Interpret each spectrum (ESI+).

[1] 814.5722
81.070  5% (C6H9+) | 83.086  30% (C6H11+) | 86.097  67% (C5H12N+) | 97.101  23% (C7H13+) | 111.117  14% (C8H15+) | 146.982  74% (C2H5NaO4P+) | 609.525  11% (C41H69O3+) | 631.505  52% | 755.498  100% (C43H73NaO7P+) | 814.570  50% (precursor)
Annotation: Probably PC O-38:6, C46H82NO7P, as [M+Na]+. It comes off at 9.9 min.

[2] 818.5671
83.085  10% (C6H11+) | 86.096  35% (C5H12N+) | 97.101  9% (C7H13+) | 111.116  4% (C8H15+) | 146.982  14% (C2H5NaO4P+) | 184.073  13% | 255.268  5% (C17H35O+) | 635.500  100% | 759.492  65% (C42H73NaO8P+) | 818.570  31% (precursor)
Annotation: C45H82NNaO8P+; most likely C45H82NO8P as [M+Na]+. No structure assigned. Likely class: Glycerophospholipids. It comes off at 8.4 min.

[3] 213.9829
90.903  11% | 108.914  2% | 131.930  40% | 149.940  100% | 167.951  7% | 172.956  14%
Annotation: Likely inorganic or metal-containing ion. It comes off at 13.8 min.

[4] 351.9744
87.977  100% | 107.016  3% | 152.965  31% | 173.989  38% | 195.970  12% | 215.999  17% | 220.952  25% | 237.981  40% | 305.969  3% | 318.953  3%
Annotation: Likely inorganic or metal-containing ion. It comes off at 11.0 min.

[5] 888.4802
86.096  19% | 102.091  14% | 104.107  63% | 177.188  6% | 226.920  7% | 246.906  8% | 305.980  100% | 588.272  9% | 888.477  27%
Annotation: Small ions: 104.107 C5H14NO+, 102.091 C5H12NO+, 86.096 C5H12N+. Commonly read as 104.107 (choline), 86.096 (leucine or isoleucine immonium), though other structures fit. It comes off at 9.7 min.

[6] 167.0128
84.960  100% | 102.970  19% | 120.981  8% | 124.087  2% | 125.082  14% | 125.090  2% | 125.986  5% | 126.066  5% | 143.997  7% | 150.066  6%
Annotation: Likely inorganic or metal-containing ion. It comes off at 7.7 min.

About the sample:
Species: Tunicata
MS platform: Q Exactive
Study design: Didemnid tunicates were collected around Algoa Bay, extracted for untargeted LC-MS/MS. The data were used for feature-based molecular networking and GNPS ion identity networking to explore natural products across tunicate species and sites.
Preparation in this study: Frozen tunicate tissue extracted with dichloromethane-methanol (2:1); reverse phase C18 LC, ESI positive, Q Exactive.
Strain: Atriolum sp - turkish delight
Method: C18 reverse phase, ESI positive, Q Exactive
Extract: dichloromethane-methanol (2:1)
Material: tunicate tissue
Study: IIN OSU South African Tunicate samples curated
